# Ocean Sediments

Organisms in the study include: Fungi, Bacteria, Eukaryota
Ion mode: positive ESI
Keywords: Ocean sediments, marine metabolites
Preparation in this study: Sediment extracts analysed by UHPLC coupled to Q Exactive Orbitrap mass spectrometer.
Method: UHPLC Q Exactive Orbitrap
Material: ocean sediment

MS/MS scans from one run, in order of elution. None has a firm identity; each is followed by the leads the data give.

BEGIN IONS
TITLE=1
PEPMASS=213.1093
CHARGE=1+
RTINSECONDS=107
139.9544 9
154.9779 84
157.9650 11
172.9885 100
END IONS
Best ion formula, uncertain: C7H13N6O2+. A better scan would help confirm this. Much of the strong signal is not assigned to this ion.

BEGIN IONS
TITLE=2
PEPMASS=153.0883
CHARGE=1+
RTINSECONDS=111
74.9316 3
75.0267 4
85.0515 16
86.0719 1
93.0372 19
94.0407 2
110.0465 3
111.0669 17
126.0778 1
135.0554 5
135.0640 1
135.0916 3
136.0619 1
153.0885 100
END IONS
The ion is C5H9N6+. (p = 1.00).
Assigned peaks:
86.0719 C3H8N3+ (C2HN3 lost)
111.0669 C4H7N4+ (CH2N2 lost)
136.0619 C5H6N5+ (NH3 lost)
153.0885 C5H9N6+ (precursor)
Candidates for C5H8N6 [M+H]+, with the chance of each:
6-(ethylideneamino)-1,3,5-triazine-2,4-diamine, CC=Nc1nc(N)nc(N)n1, p=0.07
6-(aziridin-1-yl)-1,3,5-triazine-2,4-diamine, Nc1nc(N)nc(N2CC2)n1, p=0.06
4-imino-7,8-dihydro-6H-imidazo[1,2-a][1,3,5]triazin-2-amine, N=c1nc(N)nc2n1CCN2, p=0.05
not listed, p=0.82

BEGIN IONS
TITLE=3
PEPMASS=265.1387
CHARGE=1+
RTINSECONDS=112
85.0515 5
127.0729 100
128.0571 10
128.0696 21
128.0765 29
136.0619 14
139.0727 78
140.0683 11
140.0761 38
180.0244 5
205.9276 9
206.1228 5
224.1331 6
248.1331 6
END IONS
[M+H]+ of C7H12N12; best candidate, uncertain: Nc1nc(N)nc(NCNc2nc(N)nc(N)n2)n1. (p = 0.62).
Candidates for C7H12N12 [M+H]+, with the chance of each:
Nc1nc(N)nc(NCNc2nc(N)nc(N)n2)n1, p=0.62
not listed, p=0.38

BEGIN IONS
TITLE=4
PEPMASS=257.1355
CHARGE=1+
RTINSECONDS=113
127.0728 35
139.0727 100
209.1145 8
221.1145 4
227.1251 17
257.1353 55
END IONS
Best ion formula, uncertain: C9H17N6O3+. (p = 0.64).
Assigned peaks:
209.1145 C8H13N6O+ (CH4O2 lost)
221.1145 C9H13N6O+ (2 H2O lost)
227.1251 C8H15N6O2+ (CH2O lost)
257.1353 C9H17N6O3+ (precursor)

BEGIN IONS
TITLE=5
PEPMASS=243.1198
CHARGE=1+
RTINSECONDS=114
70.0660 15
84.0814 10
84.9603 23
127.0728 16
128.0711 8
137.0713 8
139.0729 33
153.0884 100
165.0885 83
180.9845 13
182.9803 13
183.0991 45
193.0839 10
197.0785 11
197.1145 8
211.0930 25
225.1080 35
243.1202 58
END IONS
Mass differences fit CH4O to 211.0930, C2H6O to 197.0785, C2H4O2 to 183.0991. No confident formula. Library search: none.

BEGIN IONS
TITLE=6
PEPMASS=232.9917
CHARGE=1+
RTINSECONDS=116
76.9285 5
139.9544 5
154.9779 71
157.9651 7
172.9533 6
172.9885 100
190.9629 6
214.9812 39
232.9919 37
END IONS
Reads as inorganic or metal-containing ion. (p = 0.80)

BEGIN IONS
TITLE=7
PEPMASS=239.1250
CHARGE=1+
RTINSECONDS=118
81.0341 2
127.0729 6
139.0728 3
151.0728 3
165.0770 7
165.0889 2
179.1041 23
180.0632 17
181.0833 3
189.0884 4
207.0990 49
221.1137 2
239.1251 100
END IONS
Best ion formula, uncertain: C9H15N6O2+. (p = 0.51).
Assigned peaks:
81.0341 C5H5O+
165.0770 C7H9N4O+ (C2H6N2O lost)
165.0889 C6H9N6+ (C3H6O2 lost)
179.1041 C7H11N6+ (C2H4O2 lost)
181.0833 C6H9N6O+ (C3H6O lost)
189.0884 C8H9N6+ (CH6O2 lost)
207.0990 C8H11N6O+ (CH4O lost)
239.1251 C9H15N6O2+ (precursor)

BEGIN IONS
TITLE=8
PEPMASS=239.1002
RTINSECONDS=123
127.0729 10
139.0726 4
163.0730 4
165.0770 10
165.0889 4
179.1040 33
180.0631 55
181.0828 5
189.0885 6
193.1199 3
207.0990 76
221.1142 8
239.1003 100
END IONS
C9H16N2NaO4+; most likely C9H16N2O4 as [M+Na]+. No structure assigned.

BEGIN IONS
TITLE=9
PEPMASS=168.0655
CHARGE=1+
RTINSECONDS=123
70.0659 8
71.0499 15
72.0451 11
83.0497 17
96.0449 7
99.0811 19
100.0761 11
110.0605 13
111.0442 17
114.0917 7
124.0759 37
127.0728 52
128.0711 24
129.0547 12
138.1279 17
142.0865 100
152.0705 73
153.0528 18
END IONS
The ion is C8H10NO3+.

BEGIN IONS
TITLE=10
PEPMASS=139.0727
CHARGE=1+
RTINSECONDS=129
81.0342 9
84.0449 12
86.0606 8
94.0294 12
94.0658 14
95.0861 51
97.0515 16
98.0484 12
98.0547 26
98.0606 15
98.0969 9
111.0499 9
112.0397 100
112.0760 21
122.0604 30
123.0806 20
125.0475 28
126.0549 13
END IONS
Best ion formula, uncertain: C4H7N6+. This spectrum alone may not be enough to confirm it. Much of the strong signal is not assigned to this ion.

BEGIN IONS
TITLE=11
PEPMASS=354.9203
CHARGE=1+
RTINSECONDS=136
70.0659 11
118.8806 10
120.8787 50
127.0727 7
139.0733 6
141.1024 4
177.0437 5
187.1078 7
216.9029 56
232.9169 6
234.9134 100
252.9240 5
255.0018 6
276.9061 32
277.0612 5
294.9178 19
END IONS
Reads as inorganic or metal-containing ion. (p = 0.80)

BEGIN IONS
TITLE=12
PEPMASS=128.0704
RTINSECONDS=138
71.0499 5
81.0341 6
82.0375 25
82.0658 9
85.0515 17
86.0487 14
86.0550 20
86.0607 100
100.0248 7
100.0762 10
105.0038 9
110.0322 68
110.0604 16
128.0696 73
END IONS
Mass differences fit H2O to 110.0604, CO to 100.0762, C2H2O to 86.0607. Fragments with one fitting formula: 110.0604 C6H8NO+, 100.0762 C5H10NO+, 86.0607 C4H8NO+, 82.0658 C5H8N+, 81.0341 C5H5O+. No confident formula. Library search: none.

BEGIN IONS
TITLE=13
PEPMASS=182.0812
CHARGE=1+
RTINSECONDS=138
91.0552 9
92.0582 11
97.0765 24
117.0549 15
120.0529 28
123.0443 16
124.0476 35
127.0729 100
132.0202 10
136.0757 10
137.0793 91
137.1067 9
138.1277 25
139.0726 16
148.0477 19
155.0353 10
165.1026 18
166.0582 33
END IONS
The ion is C9H12NO3+. Much of the strong signal is not assigned to this ion.

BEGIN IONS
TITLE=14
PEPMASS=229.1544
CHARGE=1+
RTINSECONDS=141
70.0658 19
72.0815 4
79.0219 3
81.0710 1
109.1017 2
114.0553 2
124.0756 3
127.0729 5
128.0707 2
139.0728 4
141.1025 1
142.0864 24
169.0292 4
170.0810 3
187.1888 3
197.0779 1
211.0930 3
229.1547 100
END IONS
[M]+ of C11H21N2O3; best candidate, uncertain: Tmap, CC(C(=O)N1CCCC1C(=O)[O-])[N+](C)(C)C. Class: Carboxylic acids and derivatives. (p = 0.67).
Assigned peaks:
70.0658 C4H8N+
72.0815 C4H10N+
81.0710 C6H9+
109.1017 C8H13+
114.0553 C5H8NO2+
124.0756 C7H10NO+
128.0707 C6H10NO2+
141.1025 C7H13N2O+ (C4H8O2 lost)
142.0864 C7H12NO2+ (C4H9NO lost)
170.0810 C8H12NO3+ (C3H9N lost)
229.1547 C11H21N2O3+ (precursor)
Candidates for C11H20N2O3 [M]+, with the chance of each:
Tmap, CC(C(=O)N1CCCC1C(=O)[O-])[N+](C)(C)C, p=0.67
not listed, p=0.33

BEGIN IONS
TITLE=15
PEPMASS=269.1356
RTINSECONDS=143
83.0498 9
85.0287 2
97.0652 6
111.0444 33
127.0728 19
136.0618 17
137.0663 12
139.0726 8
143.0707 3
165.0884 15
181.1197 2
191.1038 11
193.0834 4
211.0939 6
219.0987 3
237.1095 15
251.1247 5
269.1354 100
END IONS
Mass differences fit H2O to 251.1247, CH4O to 237.1095. Candidate ion formulas, none certain: C10H17N6O3+ (82% of fragment height). Top candidate: [M+H]+ of C10H16N6O3. Assuming C10H17N6O3+: peaks explained: 251.1247 C10H15N6O2+, 237.1095 C9H13N6O2+, 219.0987 C9H11N6O+, 211.0939 C7H11N6O2+, 193.0834 C7H9N6O+, 191.1038 C8H11N6+, 181.1197 C7H13N6+, 165.0884 C6H9N6+, 136.0618 C5H6N5+, 111.0444 C6H7O2+, 97.0652 C6H9O+, 85.0287 C4H5O2+, 83.0498 C5H7O+. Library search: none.

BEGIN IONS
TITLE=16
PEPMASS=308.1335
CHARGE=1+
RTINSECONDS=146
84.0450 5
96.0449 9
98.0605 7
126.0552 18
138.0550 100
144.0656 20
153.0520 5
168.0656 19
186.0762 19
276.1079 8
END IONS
Tentatively COC1OC(CO)C(O)C(OC(C)C(=O)O)C1NC(C)=O or a related isomer (C12H21NO8, [M+H]+). Class: Organooxygen compounds. (p = 0.52).
Assigned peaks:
84.0450 C4H6NO+
96.0449 C5H6NO+
98.0605 C5H8NO+
126.0552 C6H8NO2+
138.0550 C7H8NO2+
144.0656 C6H10NO3+
168.0656 C8H10NO3+
186.0762 C8H12NO4+
276.1079 C11H18NO7+ (CH4O lost)
Candidates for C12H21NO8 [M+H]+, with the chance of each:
COC1OC(CO)C(O)C(OC(C)C(=O)O)C1NC(C)=O, p=0.45
not listed, p=0.55

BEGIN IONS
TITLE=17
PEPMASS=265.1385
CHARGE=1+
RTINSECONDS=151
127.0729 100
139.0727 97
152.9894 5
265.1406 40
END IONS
Tentatively Nc1nc(N)nc(NCNc2nc(N)nc(N)n2)n1 or a related isomer (C7H12N12, [M+H]+). (p = 0.51).
Candidates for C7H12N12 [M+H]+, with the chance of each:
Nc1nc(N)nc(NCNc2nc(N)nc(N)n2)n1, p=0.42
not listed, p=0.58

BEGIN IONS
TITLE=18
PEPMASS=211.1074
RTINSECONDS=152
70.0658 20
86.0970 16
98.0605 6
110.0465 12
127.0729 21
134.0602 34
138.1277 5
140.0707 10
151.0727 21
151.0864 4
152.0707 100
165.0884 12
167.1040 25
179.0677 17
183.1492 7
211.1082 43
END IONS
Best ion formula, uncertain: C10H15N2O3+. This spectrum alone may not be enough to confirm it. (p = 0.65).
Assigned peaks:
70.0658 C4H8N+
86.0970 C5H12N+
98.0605 C5H8NO+
134.0602 C8H8NO+ (C2H7NO2 lost)
140.0707 C7H10NO2+ (C3H5NO lost)
151.0864 C8H11N2O+ (C2H4O2 lost)
152.0707 C8H10NO2+ (C2H5NO lost)
211.1082 C10H15N2O3+ (precursor)
Candidates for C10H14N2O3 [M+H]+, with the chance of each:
CC(=O)NCc1c(CO)cnc(C)c1O, p=0.32
not listed, p=0.68

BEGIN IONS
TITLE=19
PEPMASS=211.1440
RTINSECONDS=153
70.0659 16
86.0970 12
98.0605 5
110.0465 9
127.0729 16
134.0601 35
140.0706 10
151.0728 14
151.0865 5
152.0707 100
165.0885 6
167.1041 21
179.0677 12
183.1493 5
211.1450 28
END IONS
Tentatively Cyclo(proline-leucine), CC(C)CC1NC(=O)C2CCCN2C1=O or a related isomer (C11H18N2O2, [M+H]+). Class: Carboxylic acids and derivatives. (p = 0.53).
Assigned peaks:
70.0659 C4H8N+
86.0970 C5H12N+
98.0605 C5H8NO+
134.0601 C8H8NO+ (C3H11NO lost)
140.0706 C7H10NO2+ (C4H9N lost)
151.0865 C8H11N2O+ (C3H8O lost)
152.0707 C8H10NO2+ (C3H9N lost)
183.1493 C10H19N2O+ (CO lost)
211.1450 C11H19N2O2+ (precursor)
Candidates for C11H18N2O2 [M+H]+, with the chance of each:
Cyclo(proline-leucine), CC(C)CC1NC(=O)C2CCCN2C1=O, p=0.34
not listed, p=0.66

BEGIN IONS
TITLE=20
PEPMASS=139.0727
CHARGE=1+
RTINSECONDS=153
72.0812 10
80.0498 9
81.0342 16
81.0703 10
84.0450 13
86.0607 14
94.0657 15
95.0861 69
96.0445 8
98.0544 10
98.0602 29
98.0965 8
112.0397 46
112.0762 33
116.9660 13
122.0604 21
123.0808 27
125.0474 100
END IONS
Best ion formula, uncertain: C4H7N6+. Possibly formed in the source. Much of the strong signal is not assigned to this ion.

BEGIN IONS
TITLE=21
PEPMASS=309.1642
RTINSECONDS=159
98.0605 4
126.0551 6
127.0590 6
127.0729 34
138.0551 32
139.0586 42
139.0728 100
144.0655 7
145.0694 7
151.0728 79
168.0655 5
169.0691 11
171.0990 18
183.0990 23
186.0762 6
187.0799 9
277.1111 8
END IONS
Fragments with one fitting formula: 144.0655 C6H10NO3+, 138.0551 C7H8NO2+, 126.0551 C6H8NO2+. No confident formula. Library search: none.

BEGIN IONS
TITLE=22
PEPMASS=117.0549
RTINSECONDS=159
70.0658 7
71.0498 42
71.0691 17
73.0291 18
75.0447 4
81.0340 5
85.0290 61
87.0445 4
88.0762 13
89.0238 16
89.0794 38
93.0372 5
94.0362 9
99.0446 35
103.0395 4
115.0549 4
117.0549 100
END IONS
Mass differences fit H2O to 99.0446, C2H4 to 89.0238, CH4O to 85.0290, CH2O2 to 71.0498. Fragments with one fitting formula: 103.0395 C4H7O3+, 99.0446 C5H7O2+, 89.0238 C3H5O3+, 87.0445 C4H7O2+, 85.0290 C4H5O2+, 75.0447 C3H7O2+, 73.0291 C3H5O2+, 71.0498 C4H7O+. No confident formula. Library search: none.

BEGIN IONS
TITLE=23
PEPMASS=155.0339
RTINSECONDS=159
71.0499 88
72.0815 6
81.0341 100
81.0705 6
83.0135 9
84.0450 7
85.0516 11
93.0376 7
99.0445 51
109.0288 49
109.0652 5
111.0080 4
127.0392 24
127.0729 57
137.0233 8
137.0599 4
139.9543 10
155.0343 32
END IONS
[M+H]+ of C7H6O4; probably patulin, O=C1C=C2C(=CCOC2O)O1 or a near isomer. (p = 0.74).
Assigned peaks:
71.0499 C4H7O+ (C3O3 lost)
81.0341 C5H5O+ (C2H2O3 lost)
83.0135 C4H3O2+ (C3H4O2 lost)
99.0445 C5H7O2+ (C2O2 lost)
109.0288 C6H5O2+ (CH2O2 lost)
111.0080 C5H3O3+ (C2H4O lost)
127.0392 C6H7O3+ (CO lost)
137.0233 C7H5O3+ (H2O lost)
155.0343 C7H7O4+ (precursor)
Candidates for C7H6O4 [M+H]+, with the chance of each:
patulin, O=C1C=C2C(=CCOC2O)O1, p=0.49
neopatulin, O=C1C=C2COC(O)C=C2O1, p=0.06
not listed, p=0.45

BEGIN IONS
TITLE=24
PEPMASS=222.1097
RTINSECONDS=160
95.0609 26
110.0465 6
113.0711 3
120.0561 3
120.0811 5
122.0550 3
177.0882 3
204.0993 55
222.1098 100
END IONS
Mass differences fit H2O to 204.0993. Fragments with one fitting formula: 113.0711 C5H9N2O+. No confident formula. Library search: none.

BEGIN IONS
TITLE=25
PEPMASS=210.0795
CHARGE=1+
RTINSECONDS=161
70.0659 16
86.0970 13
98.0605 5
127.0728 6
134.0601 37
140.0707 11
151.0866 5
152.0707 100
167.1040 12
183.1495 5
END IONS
Best ion formula, uncertain: C7H16NO4S+. Another ion of the same compound would help confirm this. Much of the strong signal is not assigned to this ion.
